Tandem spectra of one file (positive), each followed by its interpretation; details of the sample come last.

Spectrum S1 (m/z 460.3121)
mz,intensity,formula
120.081,2,
129.102,5,
131.070,4,
133.086,100,C6H13O3+
134.089,4,
136.076,2,
155.118,2,
175.097,2,
177.112,27,C8H17O4+
203.103,3,
221.139,5,C10H21O5+
243.134,2,
257.128,7,
283.176,3,
327.201,4,
371.229,3,
372.193,2,
415.254,20,C18H39O10+ loss of C2H7N
416.257,3,
460.313,5,precursor
ID: Ion formula probably C20H46NO10+. Likely class: Organooxygen compounds. This scan alone may not settle the call. Estimated probability 0.73. Eluted at 2.4 min.

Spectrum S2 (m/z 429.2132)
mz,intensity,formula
110.071,2,
110.096,3,
116.071,4,C5H10NO2+
120.081,5,
129.102,4,
132.081,21,C9H10N+
141.102,3,
155.118,31,C8H15N2O+
173.128,3,
183.113,5,C9H15N2O2+
185.092,16,C8H13N2O3+
201.139,100,C13H17N2+
202.142,8,
229.134,55,C14H17N2O+
230.137,3,
237.160,43,C13H21N2O2+ loss of C9H8N2O3
245.113,4,
251.176,10,C14H23N2O2+ loss of C8H6N2O3
254.187,10,C13H24N3O2+ loss of C9H5NO3
257.129,63,C15H17N2O2+ loss of C7H12N2O3
258.133,5,
268.202,3,
272.197,20,
286.213,14,
296.197,2,
332.160,8,C17H22N3O4+ loss of C5H7NO
385.281,20,
429.214,3,precursor
ID: C22H29N4O5+; most likely C22H28N4O5 as [M+H]+. No structure assigned. Likely class: Carboxylic acids and derivatives. Estimated probability 0.89. Eluted at 2.5 min.

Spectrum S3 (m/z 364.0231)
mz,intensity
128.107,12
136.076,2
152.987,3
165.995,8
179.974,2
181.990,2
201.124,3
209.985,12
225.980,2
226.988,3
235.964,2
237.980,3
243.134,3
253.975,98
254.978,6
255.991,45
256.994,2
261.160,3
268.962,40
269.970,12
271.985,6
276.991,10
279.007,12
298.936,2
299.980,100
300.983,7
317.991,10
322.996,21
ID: Probably not a sample metabolite as such: iron adduct ion, FeC15H16O7+. Estimated probability 0.68. Eluted at 2.3 min.

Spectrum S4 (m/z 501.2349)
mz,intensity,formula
116.071,2,
120.081,3,
129.102,3,
132.081,23,C9H10N+
189.087,3,
201.139,100,C13H17N2+
202.142,8,
229.134,62,C14H17N2O+
230.138,6,
245.114,2,
257.114,26,C11H17N2O5+
257.129,73,C15H17N2O2+
258.132,7,
404.182,7,C20H26N3O6+ loss of C5H7NO
501.235,4,precursor
ID: Ion formula probably C25H33N4O7+. Estimated probability 0.59. Eluted at 2.6 min.

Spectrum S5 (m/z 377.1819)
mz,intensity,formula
115.087,3,C5H11N2O+
116.071,2,C5H10NO2+
120.081,4,
136.076,3,C8H10NO+
166.086,4,C9H12NO2+
182.118,6,C10H16NO2+ loss of C8H9N3O3
184.108,3,C8H14N3O2+ loss of C10H11NO3
189.076,15,C8H13O5+ loss of C10H12N4
199.144,2,C10H19N2O2+ loss of C8H6N2O3
215.139,12,C10H19N2O3+ loss of C8H6N2O2
216.088,14,
233.129,2,C13H17N2O2+ loss of C5H8N2O3
242.129,2,C14H16N3O+ loss of C4H9NO4
243.114,3,C14H15N2O2+ loss of C4H10N2O3
256.154,7,C13H22NO4+ loss of C5H3N3O
261.123,2,C14H17N2O3+ loss of C4H8N2O2
262.155,10,C14H20N3O2+ loss of C4H5NO3
274.165,2,
285.145,2,C13H21N2O5+ loss of C5H4N2
288.135,19,C15H18N3O3+ loss of C3H7NO2
289.119,3,C15H17N2O4+ loss of C3H8N2O
289.138,2,
306.145,15,C15H20N3O4+ loss of C3H5NO
307.148,1,
331.177,2,C17H23N4O3+ loss of CH2O2
345.131,8,C17H19N3O5+•
359.172,13,C18H23N4O4+ loss of H2O
377.182,100,precursor
ID: C18H25N4O5+; most likely C18H24N4O5 as [M+H]+. No structure assigned. Estimated probability 0.80. Eluted at 2.5 min.
Chance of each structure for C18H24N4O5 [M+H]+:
- 0.10 CCNC(=O)OC1CCN(c2n[nH]c(=O)c3cc(OC)c(OC)cc23)CC1
- 0.03 CCNC(=O)OC1CCN(c2nncc3cc(OC)c(OC)cc23)CC1O (in silico)
- 0.87 something else

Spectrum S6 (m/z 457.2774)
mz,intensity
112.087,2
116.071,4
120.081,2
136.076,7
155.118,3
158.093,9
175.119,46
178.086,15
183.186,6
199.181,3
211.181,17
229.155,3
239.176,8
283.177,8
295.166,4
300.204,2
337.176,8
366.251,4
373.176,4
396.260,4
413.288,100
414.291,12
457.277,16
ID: Tentative formulas, best first: C20H37N6O6+, score 0.25. Mass differences fit CO2 to 413.288. Low-mass fragments fit 158.093 C6H12N3O2+, 136.076 C8H10NO+. Eluted at 2.7 min.

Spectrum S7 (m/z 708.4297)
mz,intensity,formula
116.071,6,C5H10NO2+
169.134,12,C9H17N2O+
171.113,3,
197.129,25,C10H17N2O2+
199.108,6,C9H15N2O3+
199.144,6,C10H19N2O2+
213.124,85,C10H17N2O3+
214.127,5,
280.166,10,C14H22N3O3+
296.197,27,C15H26N3O3+
298.177,35,C14H24N3O4+
300.192,6,
312.192,7,C15H26N3O4+
352.224,4,
353.218,4,
367.271,4,C19H35N4O3+
369.250,17,C18H33N4O4+
379.235,16,
395.266,16,C20H35N4O4+
397.245,100,
398.248,12,
451.291,5,
468.319,23,
469.322,4,
478.303,38,
479.306,5,
496.314,53,C24H42N5O6+
497.317,8,
ID: Likely CC(C)C(NC(=O)C(NC(=O)C1CCCN1C(=O)C(N)C(C)O)C(C)C)C(=O)NC(C(=O)N1CCCC1C(=O)N1CCCC1C(=O)O)C(C)C or a close isomer (C34H57N7O9, [M+H]+). Likely class: Polypeptides. Estimated probability 0.80. Eluted at 2.6 min.
Chance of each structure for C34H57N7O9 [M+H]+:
- 0.80 CC(C)C(NC(=O)C(NC(=O)C1CCCN1C(=O)C(N)C(C)O)C(C)C)C(=O)NC(C(=O)N1CCCC1C(=O)N1CCCC1C(=O)O)C(C)C
- 0.20 something else

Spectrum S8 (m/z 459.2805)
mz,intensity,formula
116.071,8,
120.081,10,
129.102,8,
130.086,6,
132.066,5,
132.102,7,
133.086,100,C6H13O3+
136.076,10,
169.134,6,
171.149,8,
175.119,5,
177.112,19,C8H17O4+
178.087,7,
197.128,11,
198.132,5,
199.145,8,
201.123,6,
215.140,7,
229.119,6,
229.155,5,
234.113,5,
241.119,6,
243.134,20,
262.108,7,
284.162,11,
298.178,5,
311.161,14,
326.208,7,
ID: [M+H]+ of C20H42O11, probably decaethylene glycol, OCCOCCOCCOCCOCCOCCOCCOCCOCCOCCO. This scan alone may not settle the call. Estimated probability 0.79. Eluted at 2.6 min.
Chance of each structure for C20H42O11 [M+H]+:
- 0.79 decaethylene glycol, OCCOCCOCCOCCOCCOCCOCCOCCOCCOCCO
- 0.21 something else

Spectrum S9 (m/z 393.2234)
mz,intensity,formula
114.091,45,C6H12NO+
120.081,4,
128.107,65,C7H14NO+
129.110,3,
132.102,3,
160.097,4,
174.113,3,
185.165,2,
209.165,2,
215.139,3,
227.176,15,C12H23N2O2+ loss of C5H10O6
231.171,26,C11H23N2O3+ loss of C6H10O5
255.170,5,C13H23N2O3+ loss of C4H10O5
273.181,100,C13H25N2O4+ loss of C4H8O4
274.185,9,
309.181,26,C16H25N2O4+ loss of CH8O4
310.185,3,
339.192,3,
357.202,5,C17H29N2O6+ loss of 2 H2O
ID: Ion formula probably C17H33N2O8+. Estimated probability 0.55. Eluted at 2.6 min.

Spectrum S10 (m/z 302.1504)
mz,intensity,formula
114.055,4,C5H8NO2+ loss of C11H12N2O
114.091,3,C6H12NO+ loss of C10H8N2O2
116.071,9,C5H10NO2+ loss of C11H10N2O
120.081,2,
125.071,8,C6H9N2O+ loss of C10H11NO2
130.065,6,C9H8N+ loss of C7H12N2O3
132.081,6,C9H10N+ loss of C7H10N2O3
144.081,6,C10H10N+ loss of C6H10N2O3
159.092,28,C10H11N2+ loss of C6H9NO3
170.060,8,C11H8NO+ loss of C5H12N2O2
171.077,2,
188.071,43,C11H10NO2+ loss of C5H10N2O
189.075,3,
205.097,60,C11H13N2O2+ loss of C5H7NO
206.101,2,
211.144,7,
233.070,2,
238.003,3,
256.097,3,C15H14NO3+ loss of CH6N2
256.145,5,C15H18N3O+ loss of CH2O2
257.129,5,C15H17N2O2+ loss of CH3NO
261.124,4,C14H17N2O3+ loss of C2H3N
273.181,3,
283.108,2,
283.127,7,
285.124,29,C16H17N2O3+ loss of NH3
286.127,3,
302.150,100,precursor
ID: [M+H]+ of C16H19N3O3; a weak lead is prolyltryptophan, O=C(O)C(Cc1c[nH]c2ccccc12)NC(=O)C1CCCN1 or something close to it. Likely class: Carboxylic acids and derivatives. Estimated probability 0.51. Eluted at 2.4 min.
Chance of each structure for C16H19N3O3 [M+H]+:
- 0.35 prolyltryptophan, O=C(O)C(Cc1c[nH]c2ccccc12)NC(=O)C1CCCN1
- 0.65 something else

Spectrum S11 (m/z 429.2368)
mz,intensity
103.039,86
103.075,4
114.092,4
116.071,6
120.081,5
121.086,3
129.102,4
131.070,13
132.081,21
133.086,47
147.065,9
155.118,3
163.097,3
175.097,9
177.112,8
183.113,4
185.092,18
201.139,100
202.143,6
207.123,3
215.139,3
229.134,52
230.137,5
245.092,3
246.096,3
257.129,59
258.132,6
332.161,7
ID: Tentative formulas, best first: C24H33N2O5+, score 0.09. Low-mass fragments fit 147.065 C6H11O4+, 133.086 C6H13O3+, 132.081 C9H10N+, 131.070 C6H11O3+, 116.071 C5H10NO2+, 103.039 C4H7O3+. Commonly read as 133.086 (polyethylene glycol unit), though other structures fit. Eluted at 2.5 min.

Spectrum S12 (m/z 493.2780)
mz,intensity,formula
110.071,1,C5H8N3+
112.076,3,C6H10NO+
112.087,2,C5H10N3+
116.071,1,C5H10NO2+
120.081,6,
129.102,2,C6H13N2O+
136.076,3,C8H10NO+
140.082,2,C6H10N3O+
155.118,3,C8H15N2O+
166.086,2,C9H12NO2+
199.119,4,C8H15N4O2+
231.113,4,C13H15N2O2+
251.176,4,C14H23N2O2+
259.108,6,C14H15N2O3+
263.140,1,C14H19N2O3+
275.139,1,C15H19N2O3+
277.166,1,C14H21N4O2+
297.145,1,C14H21N2O5+ loss of C9H16N4O
299.150,4,C16H19N4O2+ loss of C7H18N2O4
345.156,2,C17H21N4O4+ loss of C6H16N2O2
362.182,3,C17H24N5O4+ loss of C6H13NO2
380.193,12,C17H26N5O5+ loss of C6H11NO
390.203,5,C20H28N3O5+ loss of C3H9N3O
456.212,2,
458.240,8,C23H32N5O5+ loss of H2O + NH3
475.268,3,C23H35N6O5+ loss of H2O
476.248,3,
493.277,100,precursor
ID: C23H37N6O6+; most likely C23H36N6O6 as [M+H]+. No structure assigned. Estimated probability 0.88. Eluted at 2.4 min.

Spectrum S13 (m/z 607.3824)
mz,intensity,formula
116.071,6,C5H10NO2+
169.134,12,C9H17N2O+
171.149,3,
197.129,34,C10H17N2O2+
213.124,100,C10H17N2O3+
214.127,6,
296.197,75,C15H26N3O3+
297.201,7,
312.193,4,
367.271,25,
395.266,23,C20H35N4O4+
396.269,3,
492.318,3,
ID: [M+H]+ of C30H50N6O7; a weak lead is CC(C)C(NC(=O)C1CCCN1)C(=O)NC(C(=O)NC(C(=O)N1CCCC1C(=O)N1CCCC1C(=O)O)C(C)C)C(C)C or something close to it. Likely class: Polypeptides. Estimated probability 0.65. Eluted at 2.7 min.
Chance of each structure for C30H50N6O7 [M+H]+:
- 0.65 CC(C)C(NC(=O)C1CCCN1)C(=O)NC(C(=O)NC(C(=O)N1CCCC1C(=O)N1CCCC1C(=O)O)C(C)C)C(C)C
- 0.04 CC(C)C(N)C(=O)N1CCCC1C(=O)NC(C(=O)NC(C(=O)N1CCCC1C(=O)N1CCCC1C(=O)O)C(C)C)C(C)C (in silico)
- 0.31 something else

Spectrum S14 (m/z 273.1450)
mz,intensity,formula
109.076,5,C6H9N2+ loss of C6H12O5
113.071,7,C5H9N2O+ loss of C7H12O4
114.091,21,C6H12NO+ loss of C6H9NO4
125.107,3,
128.107,3,
132.102,11,C6H14NO2+ loss of C6H7NO3
137.071,6,C7H9N2O+ loss of C5H12O4
141.066,6,C6H9N2O2+ loss of C6H12O3
142.086,26,C7H12NO2+ loss of C5H9NO3
150.128,2,
155.082,15,C7H11N2O2+ loss of C5H10O3
165.139,10,C10H17N2+ loss of C2H4O5
167.154,2,
174.113,5,C8H16NO3+ loss of C4H5NO2
182.118,3,
209.129,2,
211.144,100,C11H19N2O2+ loss of CH2O3
212.148,6,
229.155,14,C11H21N2O3+ loss of CO2
255.113,3,
ID: C12H21N2O5+; most likely C12H20N2O5 as [M+H]+. No structure assigned. Likely class: Carboxylic acids and derivatives. Estimated probability 0.74. Eluted at 2.3 min.

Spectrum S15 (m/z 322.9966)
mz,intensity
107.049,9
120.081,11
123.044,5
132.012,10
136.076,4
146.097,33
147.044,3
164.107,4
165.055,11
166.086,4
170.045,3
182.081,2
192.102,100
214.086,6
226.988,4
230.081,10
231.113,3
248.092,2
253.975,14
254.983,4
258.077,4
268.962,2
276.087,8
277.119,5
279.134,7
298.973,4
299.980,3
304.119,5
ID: Low-mass fragments fit 107.049 C7H7O+. Eluted at 2.3 min.

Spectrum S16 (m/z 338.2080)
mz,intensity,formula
128.071,15,C6H10NO2+
144.102,2,
167.154,100,C10H19N2+ loss of C7H9NO4
168.158,5,
195.149,78,C11H19N2O+ loss of C6H9NO3
196.153,5,
223.144,88,C12H19N2O2+ loss of C5H9NO2
224.148,6,
241.155,12,C12H21N2O3+ loss of C5H7NO
338.208,6,precursor
ID: C17H28N3O4+; most likely C17H27N3O4 as [M+H]+. No structure assigned. Likely class: Carboxylic acids and derivatives. Estimated probability 0.89. Eluted at 2.5 min.

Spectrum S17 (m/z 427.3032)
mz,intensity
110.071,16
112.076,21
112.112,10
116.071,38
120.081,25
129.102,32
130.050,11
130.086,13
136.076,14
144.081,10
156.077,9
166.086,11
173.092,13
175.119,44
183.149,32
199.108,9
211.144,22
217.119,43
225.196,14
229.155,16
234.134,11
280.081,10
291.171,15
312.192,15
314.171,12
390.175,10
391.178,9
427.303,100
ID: Tentative formulas, best first: C20H39N6O4+, score 0.15. Low-mass fragments fit 173.092 C7H13N2O3+, 156.077 C6H10N3O2+, 144.081 C10H10N+, 136.076 C8H10NO+, 130.086 C6H12NO2+, 130.050 C5H8NO3+, 129.102 C6H13N2O+, 116.071 C5H10NO2+, 112.112 C7H14N+, 112.076 C6H10NO+, 110.071 C5H8N3+. Commonly read as 136.076 (tyrosine immonium), 110.071 (histidine immonium), though other structures fit. Eluted at 2.3 min.

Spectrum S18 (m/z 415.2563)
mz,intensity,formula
103.039,67,C4H7O3+
116.071,21,C5H10NO2+
120.081,16,
123.092,20,C7H11N2+
128.071,19,C6H10NO2+
129.102,25,C6H13N2O+
132.102,22,C6H14NO2+
141.102,21,C7H13N2O+
147.113,21,C6H15N2O2+
169.134,25,C9H17N2O+
171.113,100,C8H15N2O2+
181.134,55,C10H17N2O+
183.113,20,C9H15N2O2+
189.123,14,C8H17N2O3+
195.149,14,C11H19N2O+
197.129,47,C10H17N2O2+
199.108,96,C9H15N2O3+
209.129,32,C11H17N2O2+
217.155,61,C10H21N2O3+ loss of C9H14N2O3
227.103,19,C10H15N2O4+ loss of C9H20N2O2
272.024,29,
272.161,16,C12H22N3O4+ loss of C7H13NO2
274.040,16,
298.177,51,C14H24N3O4+ loss of C5H11NO2
302.171,18,C13H24N3O5+ loss of C6H11NO
314.208,63,C15H28N3O4+ loss of C4H7NO2
327.007,43,
415.256,59,precursor
ID: C19H35N4O6+; most likely C19H34N4O6 as [M+H]+. No structure assigned. This scan alone may not settle the call. Estimated probability 0.78. Eluted at 2.4 min.

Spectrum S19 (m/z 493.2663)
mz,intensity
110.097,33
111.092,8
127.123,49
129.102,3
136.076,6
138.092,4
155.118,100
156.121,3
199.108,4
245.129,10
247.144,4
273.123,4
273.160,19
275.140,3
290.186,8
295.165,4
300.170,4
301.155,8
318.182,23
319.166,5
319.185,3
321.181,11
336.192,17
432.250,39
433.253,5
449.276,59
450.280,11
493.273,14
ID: Tentative formulas, best first: C24H37N4O7+, score 0.28. Mass differences fit CO2 to 449.276. Low-mass fragments fit 155.118 C8H15N2O+, 136.076 C8H10NO+, 127.123 C7H15N2+, 111.092 C6H11N2+, 110.097 C7H12N+. Eluted at 2.5 min.

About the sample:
Sample origin: Brevibacillus sp. CF112
Instrument: Q Exactive
Extract: methanol-water (1:1)
Strain: Brevibacillus sp. CF112
Method: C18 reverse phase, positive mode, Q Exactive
Material: culture supernatant
Medium: R2A
Study: Populus trees 153 microbial isolates
